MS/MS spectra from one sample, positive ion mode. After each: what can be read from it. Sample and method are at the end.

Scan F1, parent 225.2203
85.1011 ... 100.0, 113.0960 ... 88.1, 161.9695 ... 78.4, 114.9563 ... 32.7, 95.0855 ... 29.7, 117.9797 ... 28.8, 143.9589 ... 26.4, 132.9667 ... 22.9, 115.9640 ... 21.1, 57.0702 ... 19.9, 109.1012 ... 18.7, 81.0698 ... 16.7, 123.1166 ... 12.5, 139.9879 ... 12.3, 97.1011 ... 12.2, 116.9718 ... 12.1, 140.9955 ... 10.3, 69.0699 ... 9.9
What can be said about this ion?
Likely formula C15H28O ([M+H]+, ion C15H29O+). A better scan would help confirm this. Eluted at 7.2 min.
Peaks: 57.0702 C4H9+; 69.0699 C5H9+; 81.0698 C6H9+; 85.1011 C6H13+; 95.0855 C7H11+; 97.1011 C7H13+; 109.1012 C8H13+; 113.0960 C7H13O+; 123.1166 C9H15+

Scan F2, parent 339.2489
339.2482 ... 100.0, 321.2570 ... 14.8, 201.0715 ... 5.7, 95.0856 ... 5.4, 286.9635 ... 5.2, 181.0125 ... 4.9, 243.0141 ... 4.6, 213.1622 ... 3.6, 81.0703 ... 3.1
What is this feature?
Fragments with one fitting formula: 95.0856 C7H11+, 81.0703 C6H9+. Eluted at 6.5 min.

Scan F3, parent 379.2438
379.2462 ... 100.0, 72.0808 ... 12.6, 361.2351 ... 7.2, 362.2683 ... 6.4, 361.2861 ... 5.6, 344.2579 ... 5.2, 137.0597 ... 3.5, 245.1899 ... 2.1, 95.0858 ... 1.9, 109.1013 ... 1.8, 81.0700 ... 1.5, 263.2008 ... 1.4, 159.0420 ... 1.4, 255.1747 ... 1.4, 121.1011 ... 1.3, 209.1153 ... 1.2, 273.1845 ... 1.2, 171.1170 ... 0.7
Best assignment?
Ion formula C20H36NaO5+; adduct and structure open. A better scan would help confirm this. Eluted at 4.8 min.

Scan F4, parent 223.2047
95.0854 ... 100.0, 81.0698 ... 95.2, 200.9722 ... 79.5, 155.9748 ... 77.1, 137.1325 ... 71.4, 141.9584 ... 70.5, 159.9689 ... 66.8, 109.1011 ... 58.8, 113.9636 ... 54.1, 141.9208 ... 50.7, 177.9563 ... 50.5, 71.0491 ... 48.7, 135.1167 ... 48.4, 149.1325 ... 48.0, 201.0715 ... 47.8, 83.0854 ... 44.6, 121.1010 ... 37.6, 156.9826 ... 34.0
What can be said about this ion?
Likely formula C15H26O ([M+H]+, ion C15H27O+). Eluted at 6.7 min.
Peaks: 71.0491 C4H7O+; 81.0698 C6H9+; 83.0854 C6H11+; 95.0854 C7H11+; 109.1011 C8H13+; 121.1010 C9H13+; 135.1167 C10H15+; 137.1325 C10H17+; 149.1325 C11H17+

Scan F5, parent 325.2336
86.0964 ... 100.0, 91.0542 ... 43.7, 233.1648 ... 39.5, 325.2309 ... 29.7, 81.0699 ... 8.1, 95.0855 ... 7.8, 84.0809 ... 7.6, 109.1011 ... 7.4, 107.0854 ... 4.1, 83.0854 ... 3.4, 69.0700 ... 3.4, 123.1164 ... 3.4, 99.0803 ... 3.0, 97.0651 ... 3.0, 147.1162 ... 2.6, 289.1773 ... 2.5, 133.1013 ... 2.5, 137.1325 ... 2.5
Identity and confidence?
Fragments with one fitting formula: 109.1011 C8H13+, 95.0855 C7H11+, 91.0542 C7H7+, 86.0964 C5H12N+, 84.0809 C5H10N+, 81.0699 C6H9+. Eluted at 5.2 min.

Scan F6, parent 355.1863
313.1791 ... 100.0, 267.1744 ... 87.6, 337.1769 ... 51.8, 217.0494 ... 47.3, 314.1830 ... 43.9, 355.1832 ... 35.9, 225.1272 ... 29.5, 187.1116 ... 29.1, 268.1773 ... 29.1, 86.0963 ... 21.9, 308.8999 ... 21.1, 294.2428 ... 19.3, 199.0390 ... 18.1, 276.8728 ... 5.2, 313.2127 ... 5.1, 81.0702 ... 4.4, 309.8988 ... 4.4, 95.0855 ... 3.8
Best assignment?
Precursor loses H2O to 337.1769. Fragments with one fitting formula: 86.0963 C5H12N+. Eluted at 5.2 min.

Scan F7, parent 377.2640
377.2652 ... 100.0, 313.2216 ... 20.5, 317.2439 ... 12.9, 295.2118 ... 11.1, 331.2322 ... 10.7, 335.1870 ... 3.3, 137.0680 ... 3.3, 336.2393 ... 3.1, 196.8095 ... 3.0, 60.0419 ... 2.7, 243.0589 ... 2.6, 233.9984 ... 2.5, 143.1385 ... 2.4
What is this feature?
Tentative composition C21H38NaO4+. This ion alone may not settle the call. Eluted at 7.0 min.

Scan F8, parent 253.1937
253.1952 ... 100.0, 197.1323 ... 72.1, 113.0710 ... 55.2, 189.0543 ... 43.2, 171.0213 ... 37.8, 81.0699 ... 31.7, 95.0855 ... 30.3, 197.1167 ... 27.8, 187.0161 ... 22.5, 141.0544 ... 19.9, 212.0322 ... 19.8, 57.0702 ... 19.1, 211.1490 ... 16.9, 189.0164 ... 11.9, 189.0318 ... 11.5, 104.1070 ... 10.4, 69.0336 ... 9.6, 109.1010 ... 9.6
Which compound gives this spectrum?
Ion formula C19H25+; adduct and structure open. This ion alone may not settle the call. Eluted at 7.3 min.

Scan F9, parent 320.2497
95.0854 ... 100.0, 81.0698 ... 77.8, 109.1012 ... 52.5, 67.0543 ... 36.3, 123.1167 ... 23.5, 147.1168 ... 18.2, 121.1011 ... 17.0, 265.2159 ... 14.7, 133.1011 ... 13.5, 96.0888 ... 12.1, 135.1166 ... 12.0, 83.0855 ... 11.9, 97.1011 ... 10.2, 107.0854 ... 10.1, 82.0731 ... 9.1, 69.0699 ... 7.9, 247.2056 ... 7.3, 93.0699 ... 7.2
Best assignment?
Fragments with one fitting formula: 109.1012 C8H13+, 107.0854 C8H11+, 97.1011 C7H13+, 95.0854 C7H11+, 93.0699 C7H9+, 83.0855 C6H11+, 81.0698 C6H9+, 69.0699 C5H9+, 67.0543 C5H7+. Eluted at 5.2 min.

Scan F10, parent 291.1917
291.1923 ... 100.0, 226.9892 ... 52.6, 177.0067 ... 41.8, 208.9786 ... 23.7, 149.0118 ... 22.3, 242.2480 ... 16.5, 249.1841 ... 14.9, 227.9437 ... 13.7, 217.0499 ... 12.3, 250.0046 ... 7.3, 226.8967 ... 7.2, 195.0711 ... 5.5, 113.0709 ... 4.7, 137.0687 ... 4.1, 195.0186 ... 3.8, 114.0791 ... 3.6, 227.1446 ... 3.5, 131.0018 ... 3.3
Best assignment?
Ion formula C16H28NaO3+; adduct and structure open. This ion alone may not settle the call. Much of the strong signal is not assigned to this ion. Eluted at 6.9 min.

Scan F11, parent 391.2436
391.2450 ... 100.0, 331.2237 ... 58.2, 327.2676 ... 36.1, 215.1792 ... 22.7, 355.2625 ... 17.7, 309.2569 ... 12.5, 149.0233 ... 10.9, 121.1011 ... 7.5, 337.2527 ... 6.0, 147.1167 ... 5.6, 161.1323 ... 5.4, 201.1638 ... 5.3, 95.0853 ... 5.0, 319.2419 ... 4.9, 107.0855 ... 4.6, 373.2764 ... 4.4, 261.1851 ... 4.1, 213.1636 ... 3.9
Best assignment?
Tentative composition C21H36NaO5+. Eluted at 5.7 min.
Peaks: 95.0853 C7H11+; 107.0855 C8H11+; 121.1011 C9H13+; 147.1167 C11H15+; 149.0233 C8H5O3+; 161.1323 C12H17+; 201.1638 C15H21+; 213.1636 C16H21+; 215.1792 C16H23+; 261.1851 C17H25O2+; 331.2237 C19H32NaO3+; 391.2450 C21H36NaO5+ precursor

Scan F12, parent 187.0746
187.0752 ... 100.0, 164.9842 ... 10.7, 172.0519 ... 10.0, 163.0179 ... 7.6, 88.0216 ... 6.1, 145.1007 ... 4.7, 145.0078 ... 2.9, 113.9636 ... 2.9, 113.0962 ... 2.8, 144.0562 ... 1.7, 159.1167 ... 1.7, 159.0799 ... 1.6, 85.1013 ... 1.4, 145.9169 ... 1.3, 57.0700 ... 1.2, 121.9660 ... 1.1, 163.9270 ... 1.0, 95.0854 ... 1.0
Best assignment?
Tentative composition C12H11O2+. Eluted at 4.6 min.

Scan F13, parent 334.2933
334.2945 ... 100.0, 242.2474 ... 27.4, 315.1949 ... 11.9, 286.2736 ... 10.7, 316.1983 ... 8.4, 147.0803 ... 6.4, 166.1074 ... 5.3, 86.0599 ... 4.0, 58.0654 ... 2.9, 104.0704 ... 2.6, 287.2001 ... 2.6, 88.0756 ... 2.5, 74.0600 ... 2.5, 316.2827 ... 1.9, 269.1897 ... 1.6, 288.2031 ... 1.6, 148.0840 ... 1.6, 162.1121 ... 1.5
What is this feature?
Likely formula C18H39NO4 ([M+H]+, ion C18H40NO4+). Eluted at 5.4 min.
Peaks: 58.0654 C3H8N+; 74.0600 C3H8NO+; 86.0599 C4H8NO+; 88.0756 C4H10NO+; 104.0704 C4H10NO2+; 162.1121 C7H16NO3+; 166.1074 C6H16NO4+; 242.2474 C15H32NO+; 286.2736 C17H36NO2+; 334.2945 C18H40NO4+ precursor
Possible structures for C18H39NO4 [M+H]+ (probability): CCCCCCCCCCCC[N+]([O-])(CCO)CCOCCO (in silico) (0.12); 3-[2,3-dihydroxypropyl(dodecyl)amino]propane-1,2-diol, CCCCCCCCCCCCN(CC(O)CO)CC(O)CO (0.11); other (0.77)

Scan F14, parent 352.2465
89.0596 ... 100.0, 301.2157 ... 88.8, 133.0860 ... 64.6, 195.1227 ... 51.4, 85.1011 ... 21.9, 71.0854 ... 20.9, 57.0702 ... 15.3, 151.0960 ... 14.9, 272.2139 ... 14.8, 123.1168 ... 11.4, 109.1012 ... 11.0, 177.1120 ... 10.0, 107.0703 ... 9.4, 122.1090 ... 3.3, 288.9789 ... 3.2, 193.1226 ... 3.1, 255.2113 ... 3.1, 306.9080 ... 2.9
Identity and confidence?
Likely formula C20H30O4 ([M+NH4]+, ion C20H34NO4+). Eluted at 7.3 min.
Peaks: 57.0702 C4H9+; 71.0854 C5H11+; 85.1011 C6H13+; 107.0703 C4H11O3+; 109.1012 C8H13+; 123.1168 C9H15+; 151.0960 C6H15O4+; 272.2139 C19H28O+•

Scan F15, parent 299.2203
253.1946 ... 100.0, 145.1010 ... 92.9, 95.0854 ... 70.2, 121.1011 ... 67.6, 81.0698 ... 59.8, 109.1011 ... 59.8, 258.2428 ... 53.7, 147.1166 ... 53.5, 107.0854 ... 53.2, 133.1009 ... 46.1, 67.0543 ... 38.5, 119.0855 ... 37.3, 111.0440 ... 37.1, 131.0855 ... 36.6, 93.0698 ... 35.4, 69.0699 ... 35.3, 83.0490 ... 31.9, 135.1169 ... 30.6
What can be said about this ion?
Tentative composition C17H31O4+. Eluted at 5.6 min.
Peaks: 67.0543 C5H7+; 69.0699 C5H9+; 81.0698 C6H9+; 83.0490 C5H7O+; 93.0698 C7H9+; 95.0854 C7H11+; 107.0854 C8H11+; 109.1011 C8H13+; 111.0440 C6H7O2+; 119.0855 C9H11+; 121.1011 C9H13+; 131.0855 C10H11+; 133.1009 C10H13+; 135.1169 C10H15+; 145.1010 C11H13+; 147.1166 C11H15+

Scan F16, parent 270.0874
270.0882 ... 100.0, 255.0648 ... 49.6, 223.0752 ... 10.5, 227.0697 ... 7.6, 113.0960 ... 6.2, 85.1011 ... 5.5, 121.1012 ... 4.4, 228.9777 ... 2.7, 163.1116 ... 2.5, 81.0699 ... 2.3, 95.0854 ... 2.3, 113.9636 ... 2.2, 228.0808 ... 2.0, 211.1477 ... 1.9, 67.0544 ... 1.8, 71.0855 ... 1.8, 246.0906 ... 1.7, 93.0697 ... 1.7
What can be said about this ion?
Tentative formulas, best first: C12H17NO4P+ 0.52. Top candidate: [M+H]+ of C12H16NO4P. Assuming C12H17NO4P+: fragment formulas: 163.1116 C11H15O+, 121.1012 C9H13+, 113.0960 C7H13O+, 95.0854 C7H11+, 85.1011 C6H13+, 81.0699 C6H9+. Eluted at 4.6 min.

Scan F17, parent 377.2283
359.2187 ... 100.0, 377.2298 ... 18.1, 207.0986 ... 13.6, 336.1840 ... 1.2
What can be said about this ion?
Likely formula C20H34O5 ([M+Na]+, ion C20H34NaO5+). Eluted at 5.5 min.
Peaks: 207.0986 C10H16NaO3+; 359.2187 C20H32NaO4+; 377.2298 C20H34NaO5+ precursor
Possible structures for C20H34O5 [M+Na]+ (probability): dinoprost, CCCCCC(O)C=CC1C(O)CC(O)C1CC=CCCCC(=O)O (0.27); alprostadil, CCCCCC(O)C=CC1C(O)CC(=O)C1CCCCCCC(=O)O (0.04); other (0.69)

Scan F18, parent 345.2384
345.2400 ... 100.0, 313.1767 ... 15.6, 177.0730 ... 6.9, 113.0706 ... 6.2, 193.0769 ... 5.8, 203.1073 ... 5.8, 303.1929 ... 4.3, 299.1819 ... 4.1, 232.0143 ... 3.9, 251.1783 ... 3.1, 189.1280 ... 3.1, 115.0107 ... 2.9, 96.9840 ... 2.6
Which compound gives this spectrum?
Precursor loses C3H6 to 303.1929. Fragments with one fitting formula: 113.0706 C5H9N2O+. Eluted at 6.4 min.

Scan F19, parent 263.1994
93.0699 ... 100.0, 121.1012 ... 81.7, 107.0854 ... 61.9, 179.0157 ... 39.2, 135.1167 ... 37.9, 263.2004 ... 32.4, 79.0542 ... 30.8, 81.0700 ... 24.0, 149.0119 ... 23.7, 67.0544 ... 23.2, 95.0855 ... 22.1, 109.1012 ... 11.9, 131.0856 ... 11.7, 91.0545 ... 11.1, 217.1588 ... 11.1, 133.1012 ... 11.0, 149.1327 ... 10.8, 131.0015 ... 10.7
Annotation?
A weak lead: FA 17:3;O, C17H28O3, [M+H-H2O]+. Eluted at 5.0 min.
Peaks: 67.0544 C5H7+; 79.0542 C6H7+; 81.0700 C6H9+; 91.0545 C7H7+; 93.0699 C7H9+; 95.0855 C7H11+; 107.0854 C8H11+; 109.1012 C8H13+; 121.1012 C9H13+; 131.0856 C10H11+; 133.1012 C10H13+; 135.1167 C10H15+; 149.1327 C11H17+; 217.1588 C15H21O+; 263.2004 C17H27O2+ precursor

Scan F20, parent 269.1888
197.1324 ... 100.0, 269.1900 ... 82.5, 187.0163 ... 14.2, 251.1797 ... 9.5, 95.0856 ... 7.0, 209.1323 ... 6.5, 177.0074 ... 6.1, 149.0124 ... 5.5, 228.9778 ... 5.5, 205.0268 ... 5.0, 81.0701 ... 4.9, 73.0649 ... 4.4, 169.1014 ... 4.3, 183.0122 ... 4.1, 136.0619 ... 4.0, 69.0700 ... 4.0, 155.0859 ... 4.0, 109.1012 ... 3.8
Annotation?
Tentative composition C19H25O+. Possibly formed in the source. Eluted at 5.1 min.
Peaks: 73.0649 C4H9O+; 81.0701 C6H9+; 95.0856 C7H11+; 169.1014 C13H13+; 197.1324 C15H17+; 209.1323 C16H17+; 251.1797 C19H23+; 269.1900 C19H25O+ precursor

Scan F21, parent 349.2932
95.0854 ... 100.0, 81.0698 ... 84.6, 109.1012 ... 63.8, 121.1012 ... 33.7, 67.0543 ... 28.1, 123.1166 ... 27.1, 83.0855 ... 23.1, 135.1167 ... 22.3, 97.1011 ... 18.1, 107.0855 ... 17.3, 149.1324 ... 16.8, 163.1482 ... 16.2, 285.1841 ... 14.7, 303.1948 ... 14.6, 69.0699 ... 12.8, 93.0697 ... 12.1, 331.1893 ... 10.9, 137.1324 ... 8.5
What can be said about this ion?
Tentative composition C19H41O5+. This spectrum alone may not be enough to confirm it. Eluted at 5.1 min.
Peaks: 67.0543 C5H7+; 69.0699 C5H9+; 81.0698 C6H9+; 83.0855 C6H11+; 93.0697 C7H9+; 95.0854 C7H11+; 97.1011 C7H13+; 107.0855 C8H11+; 109.1012 C8H13+; 121.1012 C9H13+; 123.1166 C9H15+; 135.1167 C10H15+; 137.1324 C10H17+; 149.1324 C11H17+; 163.1482 C12H19+
Possible structures for C19H40O5 [M+H]+ (probability): 2-[2-[2-(2-undecoxyethoxy)ethoxy]ethoxy]ethanol, CCCCCCCCCCCOCCOCCOCCOCCO (0.23); other (0.77)

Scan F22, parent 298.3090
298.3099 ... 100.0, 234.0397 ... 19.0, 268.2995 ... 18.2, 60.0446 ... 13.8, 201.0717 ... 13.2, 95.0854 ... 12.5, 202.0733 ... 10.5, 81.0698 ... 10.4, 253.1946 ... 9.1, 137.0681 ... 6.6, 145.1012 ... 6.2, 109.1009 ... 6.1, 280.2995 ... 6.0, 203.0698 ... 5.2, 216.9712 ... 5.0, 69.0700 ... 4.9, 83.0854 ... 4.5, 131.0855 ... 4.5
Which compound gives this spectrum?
Ion formula C19H40NO+; adduct and structure open. Eluted at 6.5 min.
Peaks: 60.0446 C2H6NO+; 69.0700 C5H9+; 81.0698 C6H9+; 83.0854 C6H11+; 95.0854 C7H11+; 109.1009 C8H13+; 268.2995 C18H38N+; 280.2995 C19H38N+; 298.3099 C19H40NO+ precursor

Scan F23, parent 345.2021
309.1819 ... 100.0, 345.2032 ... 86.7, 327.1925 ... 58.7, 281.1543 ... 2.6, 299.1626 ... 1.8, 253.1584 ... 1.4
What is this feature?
Tentative composition C19H30NaO4+. Eluted at 4.6 min.
Peaks: 327.1925 C19H28NaO3+; 345.2032 C19H30NaO4+ precursor

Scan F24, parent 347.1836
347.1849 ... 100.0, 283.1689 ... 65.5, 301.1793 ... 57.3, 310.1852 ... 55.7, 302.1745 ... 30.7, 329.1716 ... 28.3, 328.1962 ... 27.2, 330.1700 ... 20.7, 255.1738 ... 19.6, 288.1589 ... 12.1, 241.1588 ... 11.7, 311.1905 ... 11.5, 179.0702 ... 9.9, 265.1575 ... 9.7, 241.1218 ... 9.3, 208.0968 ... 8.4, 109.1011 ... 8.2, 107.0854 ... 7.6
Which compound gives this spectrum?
Likely formula C20H26O5 ([M+H]+, ion C20H27O5+). Eluted at 4.6 min.
Peaks: 107.0854 C8H11+; 109.1011 C8H13+; 179.0702 C10H11O3+; 241.1218 C16H17O2+; 241.1588 C17H21O+; 255.1738 C18H23O+; 265.1575 C19H21O+; 283.1689 C19H23O2+; 301.1793 C19H25O3+; 347.1849 C20H27O5+ precursor

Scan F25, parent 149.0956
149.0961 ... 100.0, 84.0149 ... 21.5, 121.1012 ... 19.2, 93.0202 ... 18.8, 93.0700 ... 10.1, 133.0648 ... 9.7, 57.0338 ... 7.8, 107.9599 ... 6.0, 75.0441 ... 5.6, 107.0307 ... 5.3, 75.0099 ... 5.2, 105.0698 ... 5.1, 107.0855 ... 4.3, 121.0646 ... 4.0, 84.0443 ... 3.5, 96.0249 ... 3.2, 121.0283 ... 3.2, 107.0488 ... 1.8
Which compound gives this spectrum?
Ion formula C10H13O+; adduct and structure open. Eluted at 6.0 min.

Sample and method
Species: Mandrillus sphinx
Acquired on: Q Exactive
Study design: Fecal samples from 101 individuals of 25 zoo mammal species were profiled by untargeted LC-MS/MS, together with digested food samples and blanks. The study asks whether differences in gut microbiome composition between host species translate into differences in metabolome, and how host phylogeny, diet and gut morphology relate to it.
Extract: 50% methanol
Material: feces
Method: LC-MS/MS, Q Exactive, DDA
Project: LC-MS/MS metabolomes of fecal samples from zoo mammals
